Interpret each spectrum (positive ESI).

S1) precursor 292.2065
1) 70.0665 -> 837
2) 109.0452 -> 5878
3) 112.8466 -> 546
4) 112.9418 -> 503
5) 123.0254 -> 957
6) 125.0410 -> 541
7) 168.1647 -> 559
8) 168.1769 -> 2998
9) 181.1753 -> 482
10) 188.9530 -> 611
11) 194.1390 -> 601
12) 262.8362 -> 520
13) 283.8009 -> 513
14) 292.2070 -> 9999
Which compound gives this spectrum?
Fragments with one fitting formula: 168.1769 C11H22N+, 70.0665 C4H8N+. Elutes at 1.3 min.

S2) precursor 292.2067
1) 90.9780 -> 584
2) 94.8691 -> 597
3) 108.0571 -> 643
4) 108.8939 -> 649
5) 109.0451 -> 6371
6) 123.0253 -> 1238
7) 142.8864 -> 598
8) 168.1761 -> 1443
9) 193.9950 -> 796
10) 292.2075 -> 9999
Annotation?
[M+H]+ of C18H26FNO; a weak lead is 1-(4-fluorophenyl)-2-pyrrolidin-1-yloctan-1-one, CCCCCCC(C(=O)c1ccc(F)cc1)N1CCCC1 or something close to it. Class: Organooxygen compounds. Elutes at 1.8 min.
Peak formulas, by exact mass: 109.0451 C7H6F+ loss of C11H21NO; 123.0253 C7H4FO+ loss of C11H23N; 168.1761 C11H22N+ loss of C7H5FO; 292.2075 precursor
Chance of each structure for C18H26FNO [M+H]+: 0.41 1-(4-fluorophenyl)-2-pyrrolidin-1-yloctan-1-one, CCCCCCC(C(=O)c1ccc(F)cc1)N1CCCC1; 0.59 none of these

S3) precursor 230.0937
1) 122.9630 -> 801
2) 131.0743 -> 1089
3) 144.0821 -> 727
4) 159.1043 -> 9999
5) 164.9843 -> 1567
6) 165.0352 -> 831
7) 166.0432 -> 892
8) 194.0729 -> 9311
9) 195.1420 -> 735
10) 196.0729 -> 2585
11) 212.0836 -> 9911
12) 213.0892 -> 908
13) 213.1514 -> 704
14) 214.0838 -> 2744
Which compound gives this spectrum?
Tentative composition C11H17ClNO2+. Elutes at 3.7 min.
Peak formulas, by exact mass: 144.0821 C10H10N+ loss of CH7ClO2; 166.0432 C9H9ClN+ loss of C2H8O2; 194.0729 C11H13ClN+ loss of 2 H2O; 212.0836 C11H15ClNO+ loss of H2O

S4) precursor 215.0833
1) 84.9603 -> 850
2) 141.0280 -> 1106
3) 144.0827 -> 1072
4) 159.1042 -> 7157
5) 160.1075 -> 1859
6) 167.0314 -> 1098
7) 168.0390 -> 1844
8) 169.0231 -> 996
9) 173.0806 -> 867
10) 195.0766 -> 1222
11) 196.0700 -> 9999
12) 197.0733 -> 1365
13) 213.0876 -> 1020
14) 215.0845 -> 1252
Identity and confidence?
Precursor loses HF to 195.0766. Elutes at 3.8 min.

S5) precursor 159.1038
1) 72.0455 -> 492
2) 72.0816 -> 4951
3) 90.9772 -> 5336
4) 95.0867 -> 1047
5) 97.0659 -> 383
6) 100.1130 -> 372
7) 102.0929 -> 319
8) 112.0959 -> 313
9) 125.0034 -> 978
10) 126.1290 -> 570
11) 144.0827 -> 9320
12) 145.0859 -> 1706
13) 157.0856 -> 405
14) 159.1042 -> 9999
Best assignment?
Fragments with one fitting formula: 95.0867 C7H11+. Elutes at 3.8 min.

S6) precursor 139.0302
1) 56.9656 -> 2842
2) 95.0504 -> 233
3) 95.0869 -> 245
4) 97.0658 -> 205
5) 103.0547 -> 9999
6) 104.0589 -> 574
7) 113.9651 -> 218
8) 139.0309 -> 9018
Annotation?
Tentative formulas, best first: C8H8Cl+ (33% of fragment height). Precursor loses HCl to 103.0547. Fragments with one fitting formula: 103.0547 C8H7+. Elutes at 3.8 min.

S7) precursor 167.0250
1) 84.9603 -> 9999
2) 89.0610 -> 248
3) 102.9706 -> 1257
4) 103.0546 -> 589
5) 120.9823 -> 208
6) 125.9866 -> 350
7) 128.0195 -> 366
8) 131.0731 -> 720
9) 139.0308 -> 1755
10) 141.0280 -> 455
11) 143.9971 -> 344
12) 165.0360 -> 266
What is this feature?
Precursor loses CO to 139.0308. Fragments with one fitting formula: 103.0546 C8H7+. Elutes at 3.8 min.

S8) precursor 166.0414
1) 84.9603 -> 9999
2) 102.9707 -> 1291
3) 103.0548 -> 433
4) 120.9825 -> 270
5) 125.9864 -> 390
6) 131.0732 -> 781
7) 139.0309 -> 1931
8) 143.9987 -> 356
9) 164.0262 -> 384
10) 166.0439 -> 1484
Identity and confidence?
Tentative composition C9H9ClN+. May be an in-source fragment. Some main peaks are unassigned, so the spectrum may be mixed. Elutes at 3.8 min.

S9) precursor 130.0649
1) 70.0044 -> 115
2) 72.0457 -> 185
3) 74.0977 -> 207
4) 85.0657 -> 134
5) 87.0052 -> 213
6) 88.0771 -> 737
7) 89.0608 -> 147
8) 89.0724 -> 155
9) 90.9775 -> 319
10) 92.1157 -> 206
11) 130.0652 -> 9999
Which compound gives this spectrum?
Fragments with one fitting formula: 89.0608 C4H9O2+. Elutes at 3.8 min.

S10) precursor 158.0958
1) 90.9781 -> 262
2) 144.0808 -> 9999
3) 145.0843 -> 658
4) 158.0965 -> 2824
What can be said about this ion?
Tentative composition C11H12N+. Elutes at 3.8 min.
Peak formulas, by exact mass: 144.0808 C10H10N+ loss of CH2; 158.0965 precursor

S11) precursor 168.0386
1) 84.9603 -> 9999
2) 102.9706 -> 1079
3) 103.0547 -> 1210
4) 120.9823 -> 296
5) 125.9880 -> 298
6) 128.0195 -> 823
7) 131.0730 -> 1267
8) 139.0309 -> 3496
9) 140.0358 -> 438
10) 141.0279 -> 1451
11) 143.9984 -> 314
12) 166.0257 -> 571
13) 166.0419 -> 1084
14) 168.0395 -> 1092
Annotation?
Precursor loses HCN to 141.0279. Elutes at 3.8 min.

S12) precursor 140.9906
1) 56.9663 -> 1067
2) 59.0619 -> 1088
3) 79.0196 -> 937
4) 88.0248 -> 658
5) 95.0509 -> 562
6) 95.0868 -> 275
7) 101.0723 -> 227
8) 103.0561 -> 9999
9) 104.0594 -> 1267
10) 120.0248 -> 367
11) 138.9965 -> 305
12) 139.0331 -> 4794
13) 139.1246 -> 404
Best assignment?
No confident match or formula. Elutes at 3.9 min.

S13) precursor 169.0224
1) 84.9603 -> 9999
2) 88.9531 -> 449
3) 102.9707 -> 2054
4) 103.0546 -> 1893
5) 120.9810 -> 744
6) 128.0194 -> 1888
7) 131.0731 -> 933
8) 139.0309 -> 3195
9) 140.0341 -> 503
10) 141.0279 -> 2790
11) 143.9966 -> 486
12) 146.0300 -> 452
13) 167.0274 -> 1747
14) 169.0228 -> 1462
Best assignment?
Precursor loses CO to 141.0279. Elutes at 3.9 min.

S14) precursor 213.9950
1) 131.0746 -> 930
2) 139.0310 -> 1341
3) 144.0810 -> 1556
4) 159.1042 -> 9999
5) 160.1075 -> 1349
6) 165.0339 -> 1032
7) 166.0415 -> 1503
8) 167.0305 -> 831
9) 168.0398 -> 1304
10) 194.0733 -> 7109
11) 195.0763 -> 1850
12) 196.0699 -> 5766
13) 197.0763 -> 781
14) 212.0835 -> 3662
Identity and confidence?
No confident match or formula. Elutes at 3.9 min.

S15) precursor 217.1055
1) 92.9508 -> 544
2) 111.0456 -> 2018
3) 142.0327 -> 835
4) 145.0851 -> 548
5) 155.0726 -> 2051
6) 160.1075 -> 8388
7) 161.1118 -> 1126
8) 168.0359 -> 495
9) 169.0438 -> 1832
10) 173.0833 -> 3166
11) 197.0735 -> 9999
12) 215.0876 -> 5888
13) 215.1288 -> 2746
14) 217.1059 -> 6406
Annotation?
Ion formula C10H17O5+; adduct and structure open. This scan alone may not settle the call. Some main peaks are unassigned, so the spectrum may be mixed. Elutes at 3.9 min.

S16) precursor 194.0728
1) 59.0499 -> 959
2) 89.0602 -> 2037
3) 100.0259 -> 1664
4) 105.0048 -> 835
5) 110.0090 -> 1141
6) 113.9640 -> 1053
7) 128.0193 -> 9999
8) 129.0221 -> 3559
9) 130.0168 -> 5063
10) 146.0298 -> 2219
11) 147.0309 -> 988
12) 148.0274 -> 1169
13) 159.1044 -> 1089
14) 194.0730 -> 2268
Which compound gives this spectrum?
Ion formula C11H13ClN+; adduct and structure open. This ion alone may not settle the call. Some main peaks are unassigned, so the spectrum may be mixed. Elutes at 4.1 min.

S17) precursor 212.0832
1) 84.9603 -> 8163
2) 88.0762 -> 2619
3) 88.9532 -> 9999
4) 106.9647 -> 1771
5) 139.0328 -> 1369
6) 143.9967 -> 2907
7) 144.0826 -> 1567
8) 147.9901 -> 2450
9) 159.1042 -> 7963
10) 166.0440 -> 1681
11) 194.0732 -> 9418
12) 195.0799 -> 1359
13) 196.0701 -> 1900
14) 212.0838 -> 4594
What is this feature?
Ion C11H15ClNO+, likely [M+H]+ of C11H14ClNO; structure open. Elutes at 5.0 min.

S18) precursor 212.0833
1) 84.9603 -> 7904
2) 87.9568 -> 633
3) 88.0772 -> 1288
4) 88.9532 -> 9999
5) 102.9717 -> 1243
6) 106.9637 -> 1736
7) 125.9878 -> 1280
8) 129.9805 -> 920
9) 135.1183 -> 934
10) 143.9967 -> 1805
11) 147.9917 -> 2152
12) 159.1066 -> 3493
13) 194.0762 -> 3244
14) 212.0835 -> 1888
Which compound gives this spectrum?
Ion C11H15ClNO+, likely [M+H]+ of C11H14ClNO; structure open. Some main peaks are unassigned, so the spectrum may be mixed. Elutes at 5.7 min.

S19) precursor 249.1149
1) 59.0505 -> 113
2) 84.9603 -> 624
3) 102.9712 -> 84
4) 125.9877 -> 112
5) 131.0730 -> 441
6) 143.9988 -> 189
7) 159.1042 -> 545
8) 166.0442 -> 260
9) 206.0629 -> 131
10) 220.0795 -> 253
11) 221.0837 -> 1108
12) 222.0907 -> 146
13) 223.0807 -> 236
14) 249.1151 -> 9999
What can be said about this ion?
Likely iron adduct ion: FeC11H24NNa+. Elutes at 6.4 min.

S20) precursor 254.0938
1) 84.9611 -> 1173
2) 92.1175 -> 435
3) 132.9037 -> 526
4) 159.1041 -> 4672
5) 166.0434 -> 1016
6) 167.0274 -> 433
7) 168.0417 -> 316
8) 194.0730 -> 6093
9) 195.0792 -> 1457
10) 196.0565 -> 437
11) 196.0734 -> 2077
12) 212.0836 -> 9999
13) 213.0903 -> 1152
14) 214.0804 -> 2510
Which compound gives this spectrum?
Tentative formulas, best first: C13H17ClNO2+ (54% of fragment height). Precursor loses C2H2O to 212.0836, C2H4O2 to 194.0730. Elutes at 9.5 min.

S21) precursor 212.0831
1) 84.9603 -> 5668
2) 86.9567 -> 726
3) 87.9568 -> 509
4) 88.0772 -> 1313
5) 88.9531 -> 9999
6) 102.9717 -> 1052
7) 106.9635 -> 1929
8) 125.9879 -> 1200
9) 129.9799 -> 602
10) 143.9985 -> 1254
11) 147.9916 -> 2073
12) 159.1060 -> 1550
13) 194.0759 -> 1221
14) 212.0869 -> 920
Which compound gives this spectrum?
Ion C11H15ClNO+, likely [M+H]+ of C11H14ClNO; structure open. Some main peaks are unassigned, so the spectrum may be mixed. Elutes at 9.6 min.

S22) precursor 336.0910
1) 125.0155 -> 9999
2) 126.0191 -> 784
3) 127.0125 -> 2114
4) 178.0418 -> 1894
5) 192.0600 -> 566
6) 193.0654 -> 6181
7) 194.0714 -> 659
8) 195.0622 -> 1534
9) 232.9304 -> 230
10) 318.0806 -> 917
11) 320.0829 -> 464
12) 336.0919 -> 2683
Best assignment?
Tentative formulas, best first: C15H16FN3O3P+ (87% of fragment height). Elutes at 9.6 min.

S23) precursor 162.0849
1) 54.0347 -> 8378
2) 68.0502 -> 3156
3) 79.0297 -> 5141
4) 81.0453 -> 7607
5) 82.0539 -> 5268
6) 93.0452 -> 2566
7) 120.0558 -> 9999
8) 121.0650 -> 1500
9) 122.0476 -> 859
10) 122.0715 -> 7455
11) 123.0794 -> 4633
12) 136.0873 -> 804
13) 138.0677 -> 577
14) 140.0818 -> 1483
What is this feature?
No confident match or formula. Elutes at 12.1 min.

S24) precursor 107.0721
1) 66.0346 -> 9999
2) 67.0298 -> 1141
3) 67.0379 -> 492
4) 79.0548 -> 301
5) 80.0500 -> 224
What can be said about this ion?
Fragments with one fitting formula: 66.0346 C4H4N+. Elutes at 12.5 min.

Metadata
Study organism: Law enforcement seizures, Powder
Material: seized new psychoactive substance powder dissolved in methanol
Extract: methanol
Title: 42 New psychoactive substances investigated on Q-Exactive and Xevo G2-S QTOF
